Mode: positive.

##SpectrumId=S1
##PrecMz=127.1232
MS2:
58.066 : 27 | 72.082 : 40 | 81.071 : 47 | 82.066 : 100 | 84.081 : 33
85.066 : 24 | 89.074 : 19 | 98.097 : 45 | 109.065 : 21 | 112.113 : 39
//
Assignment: Likely formula C7H14N2 ([M+H]+, ion C7H15N2+). (p = 0.85). Eluted at 599 s.
Peaks: m/z 98.097 C6H12N+ (loss of CH3N); m/z 84.081 C5H10N+ (loss of C2H5N); m/z 82.066 C5H8N+ (loss of C2H7N); m/z 81.071 C6H9+ (loss of CH6N2); m/z 72.082 C4H10N+ (loss of C3H5N); m/z 58.066 C3H8N+ (loss of C4H7N)

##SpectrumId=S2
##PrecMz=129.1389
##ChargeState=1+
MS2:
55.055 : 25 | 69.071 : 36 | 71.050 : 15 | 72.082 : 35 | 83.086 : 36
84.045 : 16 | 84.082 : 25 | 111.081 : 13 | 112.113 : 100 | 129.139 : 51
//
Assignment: Likely formula C7H16N2 ([M+H]+, ion C7H17N2+). (p = 0.88). Eluted at 598 s.
Peaks: m/z 129.139 precursor; m/z 112.113 C7H14N+ (loss of NH3); m/z 84.082 C5H10N+ (loss of C2H7N); m/z 83.086 C6H11+ (loss of CH6N2); m/z 72.082 C4H10N+ (loss of C3H7N); m/z 69.071 C5H9+ (loss of C2H8N2); m/z 55.055 C4H7+ (loss of C3H10N2)

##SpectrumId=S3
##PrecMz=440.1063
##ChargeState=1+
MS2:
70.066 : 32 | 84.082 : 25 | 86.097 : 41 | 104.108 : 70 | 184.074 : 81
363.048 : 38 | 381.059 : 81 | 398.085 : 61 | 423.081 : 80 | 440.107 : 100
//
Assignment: Candidate ion formulas, none certain: C14H23N3O11P+ (score 0.70, explains 100%); C15H23ClN3O10+ (score 0.15, explains 100%). Assuming C14H23N3O11P+: assigned ions: 423.081 C14H20N2O11P+, 398.085 C13H21NO11P+, 184.074 C5H15NO4P+, 104.108 C5H14NO+, 86.097 C5H12N+, 84.082 C5H10N+, 70.066 C4H8N+. Neutral losses: NH3 to 423.081. Eluted at 601 s.

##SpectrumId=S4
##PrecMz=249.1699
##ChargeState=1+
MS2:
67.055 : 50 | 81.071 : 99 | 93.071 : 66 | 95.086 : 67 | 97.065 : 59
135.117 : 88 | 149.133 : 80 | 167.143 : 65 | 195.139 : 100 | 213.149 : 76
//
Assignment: Neutral losses: 2 H2O to 213.149, 3 H2O to 195.139. Low-mass fragments fit 67.055 C5H7+. Eluted at 605 s.

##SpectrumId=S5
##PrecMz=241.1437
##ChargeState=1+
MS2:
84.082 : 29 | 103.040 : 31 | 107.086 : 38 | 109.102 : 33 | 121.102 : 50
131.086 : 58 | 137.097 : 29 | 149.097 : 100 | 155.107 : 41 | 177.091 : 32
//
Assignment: Neutral losses: C5H8O4 to 109.102. Low-mass fragments fit 121.102 C9H13+, 109.102 C8H13+, 107.086 C8H11+, 103.040 C4H7O3+, 84.082 C5H10N+. Eluted at 599 s.

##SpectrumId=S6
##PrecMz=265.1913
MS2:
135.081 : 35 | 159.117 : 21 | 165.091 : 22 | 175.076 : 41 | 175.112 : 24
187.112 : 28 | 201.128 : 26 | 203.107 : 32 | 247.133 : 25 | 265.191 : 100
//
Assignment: Candidate ion formulas, none certain: C15H25N2O2+ (score 0.20, explains 63%). Low-mass fragments fit 159.117 C12H15+. Eluted at 601 s.

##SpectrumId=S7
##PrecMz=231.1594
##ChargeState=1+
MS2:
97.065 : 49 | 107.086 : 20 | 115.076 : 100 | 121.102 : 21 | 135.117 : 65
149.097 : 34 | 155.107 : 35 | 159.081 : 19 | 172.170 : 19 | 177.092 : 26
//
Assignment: Likely formula C12H22O4 ([M+H]+, ion C12H23O4+). (p = 0.86). Eluted at 606 s.
Peaks: m/z 155.107 C9H15O2+ (loss of C3H8O2); m/z 149.097 C10H13O+ (loss of C2H10O3); m/z 135.117 C10H15+ (loss of C2H8O4); m/z 121.102 C9H13+; m/z 115.076 C6H11O2+; m/z 107.086 C8H11+; m/z 97.065 C6H9O+

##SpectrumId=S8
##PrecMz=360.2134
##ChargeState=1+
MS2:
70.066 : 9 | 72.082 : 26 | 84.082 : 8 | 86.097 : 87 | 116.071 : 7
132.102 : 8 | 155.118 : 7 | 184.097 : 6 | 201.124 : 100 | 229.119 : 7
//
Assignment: [M+H]+ of C16H29N3O6; a weak lead is Asp-Ile-Ile, CCC(C)C(NC(=O)C(NC(=O)C(N)CC(=O)O)C(C)CC)C(=O)O or something close to it. (p = 0.51). Eluted at 605 s.
Peaks: m/z 229.119 C10H17N2O4+; m/z 201.124 C9H17N2O3+; m/z 184.097 C9H14NO3+; m/z 155.118 C8H15N2O+; m/z 132.102 C6H14NO2+; m/z 116.071 C5H10NO2+; m/z 86.097 C5H12N+; m/z 84.082 C5H10N+; m/z 72.082 C4H10N+; m/z 70.066 C4H8N+

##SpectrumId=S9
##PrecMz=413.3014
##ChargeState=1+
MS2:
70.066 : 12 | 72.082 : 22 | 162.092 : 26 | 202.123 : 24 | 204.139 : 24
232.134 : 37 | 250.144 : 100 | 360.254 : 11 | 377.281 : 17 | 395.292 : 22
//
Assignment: Likely formula C22H40N2O5 ([M+H]+, ion C22H41N2O5+). This scan alone may not settle the call. (p = 0.74). Eluted at 608 s.
Peaks: m/z 395.292 C22H39N2O4+ (loss of H2O); m/z 377.281 C22H37N2O3+ (loss of 2 H2O); m/z 360.254 C22H34NO3+ (loss of 2 H2O + NH3); m/z 204.139 C13H18NO+; m/z 202.123 C13H16NO+; m/z 162.092 C10H12NO+; m/z 72.082 C4H10N+; m/z 70.066 C4H8N+

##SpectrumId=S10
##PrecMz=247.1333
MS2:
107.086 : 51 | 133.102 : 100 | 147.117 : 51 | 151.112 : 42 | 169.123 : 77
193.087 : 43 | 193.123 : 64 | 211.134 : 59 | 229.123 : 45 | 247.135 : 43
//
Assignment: Neutral losses: H2O to 229.123. Low-mass fragments fit 147.117 C11H15+, 133.102 C10H13+, 107.086 C8H11+. Eluted at 600 s.

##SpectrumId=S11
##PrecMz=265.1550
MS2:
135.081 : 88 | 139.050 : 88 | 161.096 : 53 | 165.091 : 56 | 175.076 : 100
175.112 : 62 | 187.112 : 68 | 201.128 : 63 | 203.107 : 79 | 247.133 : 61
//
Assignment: [M+H]+ of C14H20N2O3; a weak lead is Valylphenylalanine, CC(C)C(N)C(=O)NC(Cc1ccccc1)C(=O)O or something close to it. This scan alone may not settle the call. (p = 0.60). Eluted at 600 s.
Peaks: m/z 203.107 C13H15O2+ (loss of CH6N2O); m/z 187.112 C13H15O+ (loss of CH6N2O2); m/z 175.112 C12H15O+ (loss of C2H6N2O2); m/z 175.076 C11H11O2+ (loss of C3H10N2O); m/z 165.091 C10H13O2+; m/z 161.096 C11H13O+; m/z 139.050 C6H7N2O2+; m/z 135.081 C9H11O+
Possible structures for C14H20N2O3 [M+H]+ (probability): Valylphenylalanine, CC(C)C(N)C(=O)NC(Cc1ccccc1)C(=O)O: 0.60; something else: 0.40

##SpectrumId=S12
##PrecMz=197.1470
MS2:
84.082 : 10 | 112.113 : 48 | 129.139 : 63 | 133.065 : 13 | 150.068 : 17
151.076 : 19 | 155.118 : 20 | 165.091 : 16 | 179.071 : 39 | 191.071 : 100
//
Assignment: Not annotated. Eluted at 601 s.

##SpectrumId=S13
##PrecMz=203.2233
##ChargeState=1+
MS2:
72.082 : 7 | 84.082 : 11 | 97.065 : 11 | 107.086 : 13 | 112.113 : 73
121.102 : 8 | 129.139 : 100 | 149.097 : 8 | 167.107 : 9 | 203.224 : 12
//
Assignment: [M+H]+ of C10H26N4; best candidate, uncertain: Spermine, NCCCNCCCCNCCCN. (p = 0.55). Eluted at 602 s.
Peaks: m/z 203.224 precursor; m/z 129.139 C7H17N2+ (loss of C3H10N2); m/z 107.086 C8H11+ (loss of C2H16N4); m/z 84.082 C5H10N+; m/z 72.082 C4H10N+
Possible structures for C10H26N4 [M+H]+ (probability): Spermine, NCCCNCCCCNCCCN: 0.55; something else: 0.45

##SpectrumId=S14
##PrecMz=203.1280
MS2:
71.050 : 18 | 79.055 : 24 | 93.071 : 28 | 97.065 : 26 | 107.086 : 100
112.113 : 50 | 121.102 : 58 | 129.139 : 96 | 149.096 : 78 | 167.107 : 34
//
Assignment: Likely formula C10H18O4 ([M+H]+, ion C10H19O4+). (p = 0.85). Eluted at 606 s.
Peaks: m/z 167.107 C10H15O2+ (loss of 2 H2O); m/z 149.096 C10H13O+ (loss of 3 H2O); m/z 121.102 C9H13+ (loss of CH6O4); m/z 107.086 C8H11+ (loss of C2H8O4); m/z 97.065 C6H9O+; m/z 93.071 C7H9+; m/z 79.055 C6H7+; m/z 71.050 C4H7O+

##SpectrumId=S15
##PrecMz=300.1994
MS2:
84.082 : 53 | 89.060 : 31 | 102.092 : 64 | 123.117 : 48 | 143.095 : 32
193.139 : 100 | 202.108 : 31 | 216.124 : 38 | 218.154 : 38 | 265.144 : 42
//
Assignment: Low-mass fragments fit 123.117 C9H15+, 102.092 C5H12NO+, 89.060 C4H9O2+, 84.082 C5H10N+. Eluted at 601 s.

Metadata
Organism or sample type: Mus musculus
Mass spectrometer: Q-Exactive
Study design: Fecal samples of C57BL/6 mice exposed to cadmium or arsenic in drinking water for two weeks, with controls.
Run details: medium: drinking water; strain: C57BL/6; time: 2 weeks exposure; method: nanoLC Q-Exactive positive DDA; material: feces
Project: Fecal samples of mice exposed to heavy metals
